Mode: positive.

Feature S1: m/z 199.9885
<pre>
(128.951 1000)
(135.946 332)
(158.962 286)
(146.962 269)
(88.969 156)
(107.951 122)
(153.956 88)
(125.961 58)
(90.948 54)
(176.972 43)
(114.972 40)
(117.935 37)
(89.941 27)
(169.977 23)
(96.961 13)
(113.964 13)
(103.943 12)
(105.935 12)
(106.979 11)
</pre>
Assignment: Likely inorganic or metal-containing ion. Elutes at 204 s.

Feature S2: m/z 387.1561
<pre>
(150.055 1000) <C8H8NO2+>
(152.071 731) <C8H10NO2+>
(192.066 683) <C10H10NO3+>
(193.074 457) <C10H11NO3+•>
(269.081 399) <C16H13O4+>
(194.082 392) <C10H12NO3+>
(151.063 380) <C8H9NO2+•>
(328.119 337) <C18H18NO5+ loss of C2H5NO>
(123.044 232) <C7H7O2+>
(206.081 131) <C11H12NO3+>
(137.060 126) <C8H9O2+>
(196.098 105) <C10H14NO3+>
(135.045 82) <C8H7O2+>
(286.109 71) <C16H16NO4+>
(151.039 54) <C8H7O3+>
(154.087 51) <C8H12NO2+>
(147.044 49) <C9H7O2+>
(122.060 40) <C7H8NO+>
(311.092 39)
(345.147 36)
(307.671 31)
(241.086 28)
</pre>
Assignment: [M+H]+ of C20H22N2O6; a weak lead is N-Acetyldopamine dimer-3, CC(=O)NCCc1ccc2c(c1)OC(NC(C)=O)C(c1ccc(O)c(O)c1)O2 or something close to it. Class: Benzodioxanes. Elutes at 208 s.
Candidates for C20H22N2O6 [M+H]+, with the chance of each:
N-Acetyldopamine dimer-3, CC(=O)NCCc1ccc2c(c1)OC(NC(C)=O)C(c1ccc(O)c(O)c1)O2, p=38%
N-Acetyldopamine dimer-1, CC(=O)NCCc1ccc2c(c1)OC(c1ccc(O)c(O)c1)C(NC(C)=O)O2, p=35%
none of these, p=27%

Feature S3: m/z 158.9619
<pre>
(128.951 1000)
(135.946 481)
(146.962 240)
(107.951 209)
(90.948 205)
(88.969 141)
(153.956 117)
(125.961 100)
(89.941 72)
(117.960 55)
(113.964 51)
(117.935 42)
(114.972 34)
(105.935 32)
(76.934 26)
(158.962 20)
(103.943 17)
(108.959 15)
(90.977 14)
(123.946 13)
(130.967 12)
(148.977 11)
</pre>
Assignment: Likely inorganic or metal-containing ion. Elutes at 221 s.

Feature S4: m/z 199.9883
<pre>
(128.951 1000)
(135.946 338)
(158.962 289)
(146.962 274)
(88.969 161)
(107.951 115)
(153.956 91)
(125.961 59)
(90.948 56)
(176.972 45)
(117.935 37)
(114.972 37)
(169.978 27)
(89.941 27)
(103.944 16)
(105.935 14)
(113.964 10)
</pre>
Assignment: Likely inorganic or metal-containing ion. Elutes at 225 s.

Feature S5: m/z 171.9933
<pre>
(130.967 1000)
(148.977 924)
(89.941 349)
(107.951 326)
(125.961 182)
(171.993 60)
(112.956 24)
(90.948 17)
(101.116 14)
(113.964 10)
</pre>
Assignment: Likely inorganic or metal-containing ion. Elutes at 235 s.

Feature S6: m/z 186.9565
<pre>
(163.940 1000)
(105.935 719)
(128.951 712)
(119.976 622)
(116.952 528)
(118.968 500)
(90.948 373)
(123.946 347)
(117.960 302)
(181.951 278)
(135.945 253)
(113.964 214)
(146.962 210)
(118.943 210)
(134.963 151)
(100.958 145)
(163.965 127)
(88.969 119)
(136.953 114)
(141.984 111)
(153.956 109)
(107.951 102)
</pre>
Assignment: Likely inorganic or metal-containing ion. Elutes at 237 s.

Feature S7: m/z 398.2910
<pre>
(352.285 1000) <C21H38NO3+ loss of CH2O2>
(398.290 384) <precursor>
(334.275 123) <C21H36NO2+ loss of CH2O2 + H2O>
(380.280 85) <C22H38NO4+ loss of H2O>
(266.213 70) <C16H28NO2+>
(86.097 53)
(283.216 26)
(307.709 25)
(307.740 19)
(76.928 15)
(147.116 13)
(95.086 12)
</pre>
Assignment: The ion is C22H40NO5+. A better scan would help confirm this. Elutes at 249 s.

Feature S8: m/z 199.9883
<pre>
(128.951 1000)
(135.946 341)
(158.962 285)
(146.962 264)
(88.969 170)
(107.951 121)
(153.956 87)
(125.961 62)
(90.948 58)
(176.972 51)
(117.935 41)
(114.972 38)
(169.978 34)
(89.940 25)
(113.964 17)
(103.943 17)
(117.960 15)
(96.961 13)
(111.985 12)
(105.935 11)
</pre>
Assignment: Likely inorganic or metal-containing ion. Elutes at 257 s.

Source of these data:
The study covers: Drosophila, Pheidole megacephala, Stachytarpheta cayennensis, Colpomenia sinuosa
Instrument: Q Exactive
Preparation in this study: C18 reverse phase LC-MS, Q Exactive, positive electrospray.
Sample metadata: extract: methanol-water (4:1); material: insect; method: C18 reverse phase, positive mode, Q Exactive; latitude and longitude as deposited: 21.63 N, 158.04 W
Study: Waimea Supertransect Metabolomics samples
